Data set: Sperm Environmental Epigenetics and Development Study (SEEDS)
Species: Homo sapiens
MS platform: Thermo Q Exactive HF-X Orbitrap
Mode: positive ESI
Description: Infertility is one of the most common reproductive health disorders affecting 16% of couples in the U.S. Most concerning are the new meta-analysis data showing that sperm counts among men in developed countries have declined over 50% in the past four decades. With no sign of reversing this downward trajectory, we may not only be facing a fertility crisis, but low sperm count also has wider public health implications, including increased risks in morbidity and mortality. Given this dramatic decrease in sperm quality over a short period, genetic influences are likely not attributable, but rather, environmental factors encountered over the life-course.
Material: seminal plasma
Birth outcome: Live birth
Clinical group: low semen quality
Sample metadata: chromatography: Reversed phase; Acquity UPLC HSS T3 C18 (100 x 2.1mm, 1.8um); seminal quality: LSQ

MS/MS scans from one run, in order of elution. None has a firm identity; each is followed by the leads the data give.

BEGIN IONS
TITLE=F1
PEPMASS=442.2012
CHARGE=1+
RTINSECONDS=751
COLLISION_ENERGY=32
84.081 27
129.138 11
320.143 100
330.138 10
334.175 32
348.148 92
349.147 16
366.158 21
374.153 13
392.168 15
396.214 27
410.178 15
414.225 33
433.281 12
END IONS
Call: Low-mass fragments fit 84.081 C5H10N+. Commonly read as 84.081 (lysine or pipecolate immonium), though other structures fit.

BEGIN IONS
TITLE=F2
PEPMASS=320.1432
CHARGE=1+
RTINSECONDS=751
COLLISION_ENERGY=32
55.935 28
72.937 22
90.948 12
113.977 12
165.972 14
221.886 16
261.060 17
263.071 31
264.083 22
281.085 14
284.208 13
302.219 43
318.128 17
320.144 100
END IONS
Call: Likely iron adduct ion: FeC14H31NOCl+. (p = 0.64)

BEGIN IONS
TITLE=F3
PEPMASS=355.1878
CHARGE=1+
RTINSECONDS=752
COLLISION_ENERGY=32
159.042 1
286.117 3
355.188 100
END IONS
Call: Tentative composition C20H28NaO4+.

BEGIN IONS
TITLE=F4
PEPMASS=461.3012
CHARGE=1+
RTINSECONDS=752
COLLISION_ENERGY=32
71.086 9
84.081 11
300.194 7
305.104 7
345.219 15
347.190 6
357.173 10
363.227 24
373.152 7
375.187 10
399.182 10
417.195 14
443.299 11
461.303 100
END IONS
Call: Low-mass fragments fit 84.081 C5H10N+, 71.086 C5H11+. Commonly read as 84.081 (lysine or pipecolate immonium), though other structures fit.

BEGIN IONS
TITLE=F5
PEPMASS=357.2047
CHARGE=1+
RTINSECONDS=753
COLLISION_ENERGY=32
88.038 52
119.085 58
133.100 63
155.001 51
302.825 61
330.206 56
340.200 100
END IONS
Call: Tentative composition C20H30NaO4+. A better scan would help confirm this.

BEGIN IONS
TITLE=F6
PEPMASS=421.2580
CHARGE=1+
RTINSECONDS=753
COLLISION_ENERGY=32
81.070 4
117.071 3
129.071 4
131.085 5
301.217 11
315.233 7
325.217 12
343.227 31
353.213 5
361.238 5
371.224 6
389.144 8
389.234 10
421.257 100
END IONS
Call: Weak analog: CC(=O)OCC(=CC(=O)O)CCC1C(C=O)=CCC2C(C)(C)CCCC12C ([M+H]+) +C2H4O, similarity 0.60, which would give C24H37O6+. Candidate ion formulas, none certain: C24H37O6+ (78% of fragment height). Under C24H37O6+: main product ions: 389.234 C23H33O5+, 361.238 C22H33O4+, 353.213 C23H29O3+, 343.227 C22H31O3+, 325.217 C22H29O2+, 315.233 C21H31O2+, 301.217 C20H29O2+, 131.085 C10H11+, 129.071 C10H9+, 117.071 C9H9+, 81.070 C6H9+. Losses from the precursor: C2H4O2 to 361.238.

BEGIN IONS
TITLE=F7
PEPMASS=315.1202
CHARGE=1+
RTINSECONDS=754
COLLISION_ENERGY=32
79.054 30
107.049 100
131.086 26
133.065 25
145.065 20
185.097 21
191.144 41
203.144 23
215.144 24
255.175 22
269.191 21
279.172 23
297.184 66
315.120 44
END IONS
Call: Low-mass fragments fit 131.086 C10H11+, 107.049 C7H7O+, 79.054 C6H7+. The spectrum may be mixed.

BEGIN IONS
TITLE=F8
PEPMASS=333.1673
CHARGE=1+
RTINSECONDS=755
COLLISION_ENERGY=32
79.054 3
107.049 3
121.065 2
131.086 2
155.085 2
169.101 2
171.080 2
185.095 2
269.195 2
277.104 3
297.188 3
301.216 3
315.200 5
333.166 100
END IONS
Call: C17H26NaO5+; most likely C17H26O5 as [M+Na]+. No structure assigned. Another ion of the same compound would help confirm this. (p = 0.78).
Peak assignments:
  79.054: C6H7+
  107.049: C7H7O+
  121.065: C8H9O+
  131.086: C10H11+
  155.085: C12H11+
  169.101: C13H13+
  171.080: C12H11O+
  277.104: C13H18NaO5+ (loss of C4H8)
  333.166: precursor
